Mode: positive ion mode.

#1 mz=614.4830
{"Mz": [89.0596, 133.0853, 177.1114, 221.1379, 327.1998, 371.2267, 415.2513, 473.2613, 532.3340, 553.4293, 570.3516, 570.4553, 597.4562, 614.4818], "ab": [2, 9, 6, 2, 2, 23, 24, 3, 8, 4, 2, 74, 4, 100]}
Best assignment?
Best ion formula, uncertain: C31H68NO10+. RT 124 s.

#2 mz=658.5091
{"Mz": [89.0609, 133.0856, 177.1116, 221.1378, 371.2266, 415.2525, 459.2789, 544.3356, 570.4551, 597.4542, 614.4822, 641.4807, 656.3975, 658.5076], "ab": [2, 5, 4, 1, 2, 9, 18, 1, 3, 1, 33, 2, 1, 100], "ion": ["", "C6H13O3+", "C8H17O4+", "", "C16H35O9+", "C18H39O10+", "C20H43O11+", "", "", "", "", "C33H69O11+", "", "precursor"]}
Annotation?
C33H72NO11+; most likely C33H68O11 as [M+NH4]+. No structure assigned. A better scan would help confirm this. Confidence 0.76. RT 113 s.
Structure candidates for C33H68O11 [M+NH4]+, most likely first: CCCCCCCCCCCC(C)OCCOCCOCCOCCOCCOCCOCCOCCOCCOCCO 0.19; C13-Alcohol-10-ethoxylate, CCCCCCCCCCCCCOCCOCCOCCOCCOCCOCCOCCOCCOCCOCCO 0.07; not listed 0.74

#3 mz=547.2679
{"Mz": [59.0620, 244.9966, 321.0268, 327.1992, 335.1769, 377.0901, 433.1521, 443.3318, 475.2683, 478.2121, 489.2141, 493.2090, 526.4280, 534.2728, 534.3412, 547.2674], "ab": [15, 4, 7, 3, 2, 17, 100, 2, 4, 4, 5, 4, 11, 43, 10, 45], "ion": ["", "", "C11H15O7P2+", "", "", "C15H23O7P2+", "C19H31O7P2+", "", "", "", "C23H39O7P2+", "", "", "", "", "precursor"]}
Annotation?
Best ion formula, uncertain: C25H45N2O7P2+. This ion alone may not settle the call. Confidence 0.79. RT 128 s.

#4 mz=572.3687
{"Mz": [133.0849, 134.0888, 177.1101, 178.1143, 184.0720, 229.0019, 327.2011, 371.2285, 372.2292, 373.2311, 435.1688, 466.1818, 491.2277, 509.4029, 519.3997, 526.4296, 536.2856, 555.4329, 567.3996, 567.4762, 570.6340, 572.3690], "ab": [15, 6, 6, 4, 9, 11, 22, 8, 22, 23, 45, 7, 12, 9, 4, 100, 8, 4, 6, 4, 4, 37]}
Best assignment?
Ion formula C30H55NO7P+; adduct and structure open. A better scan would help confirm this. RT 118 s.

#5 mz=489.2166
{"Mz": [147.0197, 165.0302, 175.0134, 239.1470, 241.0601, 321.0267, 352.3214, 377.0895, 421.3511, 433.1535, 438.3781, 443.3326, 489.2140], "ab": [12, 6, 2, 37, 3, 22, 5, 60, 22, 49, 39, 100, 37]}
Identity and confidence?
Best ion formula, uncertain: C23H39O7P2+. This ion alone may not settle the call. RT 127 s.

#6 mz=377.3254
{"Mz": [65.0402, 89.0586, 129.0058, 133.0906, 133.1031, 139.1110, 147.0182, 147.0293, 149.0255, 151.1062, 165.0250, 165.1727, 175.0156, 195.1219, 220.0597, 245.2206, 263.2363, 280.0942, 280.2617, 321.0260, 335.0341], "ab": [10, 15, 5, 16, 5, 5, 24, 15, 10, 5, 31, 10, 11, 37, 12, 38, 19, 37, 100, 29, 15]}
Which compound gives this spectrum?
Ion formula C21H45O5+; adduct and structure open. A better scan would help confirm this. RT 129 s.

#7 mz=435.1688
{"Mz": [53.0518, 57.0701, 117.0027, 135.0174, 147.0200, 165.0257, 183.0408, 205.0918, 205.0999, 220.1259, 229.0034, 235.1484, 235.1691, 435.1688], "ab": [2, 6, 3, 8, 12, 4, 34, 10, 8, 64, 33, 100, 4, 49], "ion": ["", "C4H9+", "", "", "C5H8O3P+", "", "", "", "", "C17H16+•", "", "C18H19+", "C15H23O2+", "precursor"]}
Which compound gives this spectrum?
C19H33O7P2+; most likely C19H32O7P2 as [M+H]+. No structure assigned. A better scan would help confirm this. Confidence 0.75. RT 117 s.
Structure candidates for C19H32O7P2 [M+H]+, most likely first: CC(C)(C)c1ccc(OP2OCC(CO)(COP(O)O)CO2)c(C(C)(C)C)c1 (in silico) 0.13; not listed 0.87

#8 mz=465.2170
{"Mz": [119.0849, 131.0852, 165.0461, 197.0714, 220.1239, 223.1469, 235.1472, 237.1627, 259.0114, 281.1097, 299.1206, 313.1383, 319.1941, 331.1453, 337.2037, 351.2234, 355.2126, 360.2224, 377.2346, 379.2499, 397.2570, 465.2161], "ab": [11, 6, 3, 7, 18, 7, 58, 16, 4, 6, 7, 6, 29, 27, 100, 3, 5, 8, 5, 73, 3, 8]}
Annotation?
Low-mass fragments fit 131.0852 C10H11+, 119.0849 C9H11+. No formula scored well. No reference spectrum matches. RT 115 s.

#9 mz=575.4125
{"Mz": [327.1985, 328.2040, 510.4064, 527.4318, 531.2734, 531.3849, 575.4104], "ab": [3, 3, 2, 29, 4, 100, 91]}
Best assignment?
C29H60NaO9+; most likely C29H60O9 as [M+Na]+. No structure assigned. This ion alone may not settle the call. Confidence 0.86. RT 121 s.

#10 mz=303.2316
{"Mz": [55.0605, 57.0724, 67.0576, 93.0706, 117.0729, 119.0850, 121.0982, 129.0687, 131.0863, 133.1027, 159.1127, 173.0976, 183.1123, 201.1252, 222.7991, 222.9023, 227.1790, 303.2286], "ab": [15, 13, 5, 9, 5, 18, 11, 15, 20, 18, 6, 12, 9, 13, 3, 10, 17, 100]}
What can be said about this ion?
Low-mass fragments fit 131.0863 C10H11+, 119.0850 C9H11+, 93.0706 C7H9+. No formula scored well. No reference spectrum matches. RT 122 s.

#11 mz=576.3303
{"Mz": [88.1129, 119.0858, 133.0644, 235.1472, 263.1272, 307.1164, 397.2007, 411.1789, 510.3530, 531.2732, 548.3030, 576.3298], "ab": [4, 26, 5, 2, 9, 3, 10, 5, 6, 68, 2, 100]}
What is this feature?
Mass differences fit C2H7N to 531.2732. Low-mass fragments fit 119.0858 C9H11+, 88.1129 C5H14N+. Formula candidates: C35H46NO6+ 0.42. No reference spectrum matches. RT 126 s.

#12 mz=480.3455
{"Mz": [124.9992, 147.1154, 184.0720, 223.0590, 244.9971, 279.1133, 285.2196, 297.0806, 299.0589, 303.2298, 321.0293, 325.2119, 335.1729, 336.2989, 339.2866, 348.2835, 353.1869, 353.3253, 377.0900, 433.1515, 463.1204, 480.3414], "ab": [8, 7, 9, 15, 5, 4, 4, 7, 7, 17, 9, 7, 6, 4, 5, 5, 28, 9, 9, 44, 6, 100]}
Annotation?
Best ion formula, uncertain: C24H51NO6P+. RT 122 s.

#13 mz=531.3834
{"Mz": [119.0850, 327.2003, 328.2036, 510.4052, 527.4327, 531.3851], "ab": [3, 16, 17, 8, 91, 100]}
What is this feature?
Best ion formula, uncertain: C27H56NaO8+. This ion alone may not settle the call. RT 121 s.

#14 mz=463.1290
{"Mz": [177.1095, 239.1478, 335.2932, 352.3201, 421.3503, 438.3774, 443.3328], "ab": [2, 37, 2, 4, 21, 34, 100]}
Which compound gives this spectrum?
Ion formula C23H22F3N2O3S+; adduct and structure open. A better scan would help confirm this. Much of the strong signal is not assigned to this ion. RT 127 s.

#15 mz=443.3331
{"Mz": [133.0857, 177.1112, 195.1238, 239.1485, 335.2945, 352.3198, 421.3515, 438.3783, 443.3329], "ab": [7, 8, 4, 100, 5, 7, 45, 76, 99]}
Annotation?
Best ion formula, uncertain: C23H48NaO6+. A better scan would help confirm this. RT 127 s.

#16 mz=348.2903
{"Mz": [57.0722, 117.0652, 119.0850, 128.0648, 129.0694, 131.0856, 133.0980, 135.0796, 141.0686, 141.0870, 145.1017, 155.0831, 159.1184, 219.1339, 243.2148, 247.1646, 285.2208, 303.2308, 325.2151, 348.2889], "ab": [5, 4, 11, 7, 9, 36, 2, 18, 7, 2, 8, 13, 26, 9, 10, 3, 73, 100, 40, 51], "ion": ["", "", "C9H11+", "", "C10H9+", "C10H11+", "", "C9H11O+", "C11H9+", "", "C11H13+", "", "", "", "", "", "C20H29O+", "C20H31O2+", "", "precursor"]}
Identity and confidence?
Best ion formula, uncertain: C22H38NO2+. Confidence 0.76. RT 122 s.

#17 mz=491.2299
{"Mz": [57.0749, 117.0110, 131.0900, 135.0199, 147.0191, 159.0189, 165.0299, 183.0404, 205.1000, 206.1036, 211.1243, 220.1224, 229.0014, 235.1473, 239.1662, 331.1440, 331.1573, 379.1030, 433.7819, 435.1690, 435.2132, 491.2289], "ab": [3, 9, 4, 5, 9, 3, 29, 25, 4, 5, 2, 23, 61, 20, 2, 5, 5, 12, 8, 100, 2, 14], "ion": ["", "", "", "C4H8O3P+", "", "", "C5H10O4P+", "", "", "", "", "", "C5H11O6P2+", "C18H19+", "", "C12H29O6P2+", "C16H29O3P2+", "", "", "C19H33O7P2+", "", "precursor"]}
Which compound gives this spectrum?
Best ion formula, uncertain: C23H41O7P2+. Confidence 0.59. RT 117 s.

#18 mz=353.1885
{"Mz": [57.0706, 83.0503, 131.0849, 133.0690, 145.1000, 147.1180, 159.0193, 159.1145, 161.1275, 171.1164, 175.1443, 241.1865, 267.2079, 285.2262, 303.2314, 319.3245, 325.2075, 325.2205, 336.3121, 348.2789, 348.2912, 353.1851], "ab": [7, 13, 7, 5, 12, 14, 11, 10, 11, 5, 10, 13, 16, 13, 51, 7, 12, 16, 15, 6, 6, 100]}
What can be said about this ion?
Low-mass fragments fit 171.1164 C13H15+, 131.0849 C10H11+, 83.0503 C5H7O+, 57.0706 C4H9+. No formula scored well. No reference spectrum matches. RT 122 s.

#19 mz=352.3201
{"Mz": [55.0546, 57.0716, 67.0561, 69.0715, 81.0693, 117.0704, 119.0832, 121.1003, 123.1158, 131.0799, 133.0965, 135.1162, 137.1321, 141.1232, 145.0924, 149.1311, 151.1521, 161.1299, 165.1629, 173.1292, 335.2950, 352.3210], "ab": [11, 13, 23, 11, 11, 12, 8, 21, 27, 9, 4, 8, 13, 11, 8, 7, 8, 5, 7, 7, 59, 100], "ion": ["C4H7+", "", "", "", "C6H9+", "C9H9+", "", "C9H13+", "C9H15+", "", "", "C10H15+", "C10H17+", "", "", "", "", "", "C12H21+", "", "C22H39O2+", "precursor"]}
Best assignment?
Ion formula C22H42NO2+; adduct and structure open. A better scan would help confirm this. Confidence 0.93. RT 127 s.

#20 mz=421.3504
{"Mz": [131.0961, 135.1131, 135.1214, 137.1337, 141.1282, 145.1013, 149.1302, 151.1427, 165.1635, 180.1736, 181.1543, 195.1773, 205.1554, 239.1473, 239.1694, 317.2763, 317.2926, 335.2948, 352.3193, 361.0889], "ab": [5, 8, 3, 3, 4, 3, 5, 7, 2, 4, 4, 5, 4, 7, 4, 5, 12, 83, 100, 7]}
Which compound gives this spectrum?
Best ion formula, uncertain: C23H49O6+. A better scan would help confirm this. RT 127 s.

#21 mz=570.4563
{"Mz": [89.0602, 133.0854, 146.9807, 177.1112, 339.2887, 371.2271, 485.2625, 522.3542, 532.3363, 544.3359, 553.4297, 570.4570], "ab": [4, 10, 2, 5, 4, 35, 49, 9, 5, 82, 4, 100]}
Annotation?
C29H64NO9+; most likely C29H60O9 as [M+NH4]+. No structure assigned. RT 113 s.

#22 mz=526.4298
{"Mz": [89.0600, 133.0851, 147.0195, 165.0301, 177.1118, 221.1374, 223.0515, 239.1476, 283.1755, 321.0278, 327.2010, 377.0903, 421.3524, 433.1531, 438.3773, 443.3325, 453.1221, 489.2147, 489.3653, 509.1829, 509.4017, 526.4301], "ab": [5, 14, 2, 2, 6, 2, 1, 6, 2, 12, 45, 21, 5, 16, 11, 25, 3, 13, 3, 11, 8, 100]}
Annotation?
C27H60NO8+; most likely C27H56O8 as [M+NH4]+. No structure assigned. RT 128 s.

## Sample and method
Run type: pooled QC
Title: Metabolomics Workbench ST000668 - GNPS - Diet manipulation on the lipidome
